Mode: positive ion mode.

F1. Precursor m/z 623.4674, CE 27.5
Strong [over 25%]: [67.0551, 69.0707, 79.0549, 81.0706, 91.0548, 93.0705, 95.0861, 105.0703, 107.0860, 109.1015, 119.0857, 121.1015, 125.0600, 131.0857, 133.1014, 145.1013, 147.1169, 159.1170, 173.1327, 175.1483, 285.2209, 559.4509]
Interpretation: Precursor loses CH2O2 + H2O to 559.4509. Assigned ions: 559.4509 C39H59O2+, 145.1013 C11H13+, 125.0600 C7H9O2+, 105.0703 C8H9+, 95.0861 C7H11+, 81.0706 C6H9+. Best ion formula, uncertain: C40H63O5+. Confidence 0.84.

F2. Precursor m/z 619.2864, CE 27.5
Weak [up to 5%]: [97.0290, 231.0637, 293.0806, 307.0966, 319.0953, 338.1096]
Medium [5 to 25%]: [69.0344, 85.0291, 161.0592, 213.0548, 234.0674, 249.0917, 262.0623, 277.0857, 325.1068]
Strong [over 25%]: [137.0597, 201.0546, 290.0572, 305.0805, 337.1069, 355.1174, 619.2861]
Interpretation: Small ions: 85.0291 C4H5O2+. Formula candidates: C31H43N2O11+ (score 0.29, explains 91%). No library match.

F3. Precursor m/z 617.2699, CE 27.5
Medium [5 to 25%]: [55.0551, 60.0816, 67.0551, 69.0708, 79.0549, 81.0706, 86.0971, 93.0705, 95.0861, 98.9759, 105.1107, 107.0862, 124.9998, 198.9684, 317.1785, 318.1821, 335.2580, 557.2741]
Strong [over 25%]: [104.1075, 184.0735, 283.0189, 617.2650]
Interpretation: Small ions: 107.0862 C8H11+, 104.1075 C5H14NO+, 95.0861 C7H11+, 93.0705 C7H9+, 86.0971 C5H12N+. Possible markers: 104.1075 (choline). Formula: undetermined. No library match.

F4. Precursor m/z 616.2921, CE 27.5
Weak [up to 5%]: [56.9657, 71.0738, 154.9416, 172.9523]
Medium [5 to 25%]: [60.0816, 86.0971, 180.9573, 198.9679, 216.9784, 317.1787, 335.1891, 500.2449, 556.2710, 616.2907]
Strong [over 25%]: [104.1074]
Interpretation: Precursor loses C2H4O2 to 556.2710. Small ions: 104.1074 C5H14NO+. Possible markers: 104.1074 (choline). Formula: undetermined. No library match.

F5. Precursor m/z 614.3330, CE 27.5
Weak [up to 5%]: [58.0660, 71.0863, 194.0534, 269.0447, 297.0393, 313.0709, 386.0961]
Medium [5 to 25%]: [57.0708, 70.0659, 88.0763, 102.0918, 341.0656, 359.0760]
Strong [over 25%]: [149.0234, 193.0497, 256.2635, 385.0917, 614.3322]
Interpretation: Formula candidates: C34H48NO9+ (score 0.90, explains 76%). Under C34H48NO9+: peaks explained: 385.0917 C20H17O8+, 256.2635 C16H34NO+, 193.0497 C10H9O4+, 149.0234 C8H5O3+, 88.0763 C4H10NO+, 70.0659 C4H8N+. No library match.

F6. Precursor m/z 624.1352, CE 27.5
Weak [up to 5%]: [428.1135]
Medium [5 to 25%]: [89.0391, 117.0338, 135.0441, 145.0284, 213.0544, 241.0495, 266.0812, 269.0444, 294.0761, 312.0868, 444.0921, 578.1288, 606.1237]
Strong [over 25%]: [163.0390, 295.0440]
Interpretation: Best ion formula, uncertain: C30H26NO14+. Confidence 0.78.

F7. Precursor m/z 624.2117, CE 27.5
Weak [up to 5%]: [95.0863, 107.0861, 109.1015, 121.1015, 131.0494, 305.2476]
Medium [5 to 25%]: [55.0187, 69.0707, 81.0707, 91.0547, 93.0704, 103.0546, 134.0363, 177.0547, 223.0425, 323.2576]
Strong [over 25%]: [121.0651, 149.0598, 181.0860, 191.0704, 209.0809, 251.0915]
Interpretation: Small ions: 121.0651 C8H9O+, 103.0546 C8H7+, 93.0704 C7H9+, 91.0547 C7H7+. Formula candidates: C25H38NO17+ (score 0.34, explains 87%). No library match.

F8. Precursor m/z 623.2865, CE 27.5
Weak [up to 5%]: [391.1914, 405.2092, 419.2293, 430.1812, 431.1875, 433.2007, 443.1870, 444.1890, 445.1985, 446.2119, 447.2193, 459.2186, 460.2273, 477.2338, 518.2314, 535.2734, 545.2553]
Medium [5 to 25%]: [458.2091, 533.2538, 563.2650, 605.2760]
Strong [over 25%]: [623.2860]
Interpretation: Precursor loses H2O to 605.2760, C2H4O2 to 563.2650. Best ion formula, uncertain: C36H39N4O6+. Confidence 0.63.

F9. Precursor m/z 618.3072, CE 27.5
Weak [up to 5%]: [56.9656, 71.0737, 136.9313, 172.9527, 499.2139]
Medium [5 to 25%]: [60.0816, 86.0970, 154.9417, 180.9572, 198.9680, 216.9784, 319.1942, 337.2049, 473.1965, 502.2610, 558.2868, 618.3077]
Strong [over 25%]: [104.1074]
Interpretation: Precursor loses C2H4O2 to 558.2868. Small ions: 104.1074 C5H14NO+, 86.0970 C5H12N+. Possible markers: 104.1074 (choline), 86.0970 (leucine or isoleucine immonium). Formula candidates: C31H49NNaO8S+ (score 0.11, explains 79%). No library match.

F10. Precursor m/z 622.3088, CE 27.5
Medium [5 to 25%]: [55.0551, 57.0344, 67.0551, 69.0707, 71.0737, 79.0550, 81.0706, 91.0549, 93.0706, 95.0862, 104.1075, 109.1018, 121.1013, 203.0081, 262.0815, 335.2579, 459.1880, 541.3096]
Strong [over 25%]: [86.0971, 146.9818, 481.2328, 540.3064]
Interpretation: Small ions: 121.1013 C9H13+, 109.1018 C8H13+, 104.1075 C5H14NO+, 95.0862 C7H11+. Formula: undetermined. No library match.

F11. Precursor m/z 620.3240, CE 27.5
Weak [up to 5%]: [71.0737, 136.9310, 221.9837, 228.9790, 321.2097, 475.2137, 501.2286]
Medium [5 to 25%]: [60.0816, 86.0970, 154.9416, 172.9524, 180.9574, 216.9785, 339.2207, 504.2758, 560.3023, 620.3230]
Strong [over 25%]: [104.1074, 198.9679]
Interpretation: Precursor loses C2H4O2 to 560.3023. Small ions: 104.1074 C5H14NO+, 86.0970 C5H12N+. Possible markers: 104.1074 (choline). Formula: undetermined. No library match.

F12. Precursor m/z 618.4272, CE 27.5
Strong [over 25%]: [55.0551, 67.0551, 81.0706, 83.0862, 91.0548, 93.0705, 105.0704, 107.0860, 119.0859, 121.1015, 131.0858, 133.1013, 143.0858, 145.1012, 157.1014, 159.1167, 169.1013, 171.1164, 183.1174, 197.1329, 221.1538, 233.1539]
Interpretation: Small ions: 157.1014 C12H13+, 145.1012 C11H13+, 119.0859 C9H11+, 107.0860 C8H11+, 105.0704 C8H9+. Formula candidates: C38H56N3O4+ (score 0.21, explains 77%). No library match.

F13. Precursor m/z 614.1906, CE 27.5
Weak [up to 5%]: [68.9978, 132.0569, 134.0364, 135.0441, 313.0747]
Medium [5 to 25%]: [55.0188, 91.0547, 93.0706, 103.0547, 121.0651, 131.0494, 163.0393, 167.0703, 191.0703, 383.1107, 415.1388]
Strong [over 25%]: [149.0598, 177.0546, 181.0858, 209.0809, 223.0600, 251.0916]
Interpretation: Small ions: 121.0651 C8H9O+, 103.0547 C8H7+, 91.0547 C7H7+. Formula: undetermined. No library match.

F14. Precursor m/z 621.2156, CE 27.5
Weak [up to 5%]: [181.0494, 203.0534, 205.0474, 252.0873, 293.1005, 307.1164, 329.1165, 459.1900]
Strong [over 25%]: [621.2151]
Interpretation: Best ion formula, uncertain: C28H38NaO14+. Confidence 0.87.
Structure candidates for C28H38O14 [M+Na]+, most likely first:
  COc1cc(C(OC2OC(CO)C(O)C(O)C2O)C(CO)Oc2c(OC)cc(C=CCO)cc2OC)cc(OC)c1O, p=0.12
  ligraminol B, COc1cc(C2OC(c3cc(OC)c(O)c(OC)c3)C(COC3OC(CO)C(O)C(O)C3O)C2CO)cc(OC)c1O, p=0.05
  none of these, p=0.83

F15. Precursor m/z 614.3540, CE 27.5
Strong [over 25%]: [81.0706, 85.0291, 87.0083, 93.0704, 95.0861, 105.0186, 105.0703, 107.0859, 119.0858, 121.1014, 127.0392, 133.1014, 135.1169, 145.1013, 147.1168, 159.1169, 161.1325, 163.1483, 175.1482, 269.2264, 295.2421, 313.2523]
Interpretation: Best ion formula, uncertain: C31H52NO11+. Confidence 0.83.

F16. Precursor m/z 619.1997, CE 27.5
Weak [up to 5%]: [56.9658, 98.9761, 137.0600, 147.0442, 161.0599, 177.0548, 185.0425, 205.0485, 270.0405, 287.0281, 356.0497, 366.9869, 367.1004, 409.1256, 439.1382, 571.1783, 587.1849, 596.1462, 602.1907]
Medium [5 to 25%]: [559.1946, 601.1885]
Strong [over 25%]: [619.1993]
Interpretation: Precursor loses H2O to 601.1885. Ion C28H36NaO14+, likely [M+Na]+ of C28H36O14; structure open. Confidence 0.71.

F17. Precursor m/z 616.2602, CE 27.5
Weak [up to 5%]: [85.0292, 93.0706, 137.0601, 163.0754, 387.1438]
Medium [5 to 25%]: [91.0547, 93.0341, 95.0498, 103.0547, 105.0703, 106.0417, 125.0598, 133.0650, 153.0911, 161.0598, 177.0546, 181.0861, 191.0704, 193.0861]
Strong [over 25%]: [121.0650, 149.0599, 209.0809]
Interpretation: Main product ions: 209.0809 C11H13O4+, 193.0861 C11H13O3+, 191.0704 C11H11O3+, 177.0546 C10H9O3+, 149.0599 C9H9O2+, 121.0650 C8H9O+. [M+NH4]+ of C28H38O14; a weak lead is COc1cc(C=CCO)cc(OC)c1OC(CO)C(O)c1cc(OC)c(OC2OC(CO)C(O)C(O)C2O)c(OC)c1 or something close to it. Confidence 0.52.

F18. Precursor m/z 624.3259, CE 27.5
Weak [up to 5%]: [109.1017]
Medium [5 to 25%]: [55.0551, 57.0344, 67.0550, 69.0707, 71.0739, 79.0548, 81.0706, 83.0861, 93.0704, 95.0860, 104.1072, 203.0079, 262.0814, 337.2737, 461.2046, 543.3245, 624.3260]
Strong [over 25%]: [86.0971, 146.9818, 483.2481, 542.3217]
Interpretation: Small ions: 104.1072 C5H14NO+, 95.0860 C7H11+, 93.0704 C7H9+, 86.0971 C5H12N+, 83.0861 C6H11+. Possible markers: 86.0971 (leucine or isoleucine immonium). Formula: undetermined. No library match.

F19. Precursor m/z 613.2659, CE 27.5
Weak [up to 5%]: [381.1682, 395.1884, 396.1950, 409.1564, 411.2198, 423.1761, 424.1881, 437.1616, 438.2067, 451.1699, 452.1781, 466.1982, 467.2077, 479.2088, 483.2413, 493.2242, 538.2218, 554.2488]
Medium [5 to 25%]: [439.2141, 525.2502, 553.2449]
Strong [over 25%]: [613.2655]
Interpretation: Precursor loses C2H4O2 to 553.2449, C6H10O4 to 467.2077. Formula candidates: C34H37N4O7+ (score 0.10, explains 96%). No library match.

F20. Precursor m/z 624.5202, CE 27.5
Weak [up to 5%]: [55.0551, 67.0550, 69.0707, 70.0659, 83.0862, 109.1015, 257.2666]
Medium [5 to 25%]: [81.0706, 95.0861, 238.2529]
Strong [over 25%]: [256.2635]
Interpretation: Assigned ions: 256.2635 C16H34NO+, 238.2529 C16H32N+. Best ion formula, uncertain: C37H70NO6+. Confidence 0.85.

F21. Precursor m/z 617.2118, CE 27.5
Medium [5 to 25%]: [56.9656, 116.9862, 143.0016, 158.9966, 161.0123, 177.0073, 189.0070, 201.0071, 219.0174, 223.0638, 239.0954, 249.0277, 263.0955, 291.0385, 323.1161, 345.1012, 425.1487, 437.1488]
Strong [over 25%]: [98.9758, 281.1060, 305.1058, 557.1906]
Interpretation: Precursor loses C2H4O2 to 557.1906, C6H12O6 to 437.1488. Formula: undetermined. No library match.

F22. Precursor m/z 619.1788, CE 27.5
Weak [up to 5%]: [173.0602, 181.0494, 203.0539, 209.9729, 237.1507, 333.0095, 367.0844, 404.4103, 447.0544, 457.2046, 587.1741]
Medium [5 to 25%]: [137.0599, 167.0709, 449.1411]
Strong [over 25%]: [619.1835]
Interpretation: Small ions: 167.0709 C9H11O3+, 137.0599 C8H9O2+. Formula: undetermined. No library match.

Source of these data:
Organism listed for the study: Sagittaria trifolia
Acquired on: Q Exactive
Data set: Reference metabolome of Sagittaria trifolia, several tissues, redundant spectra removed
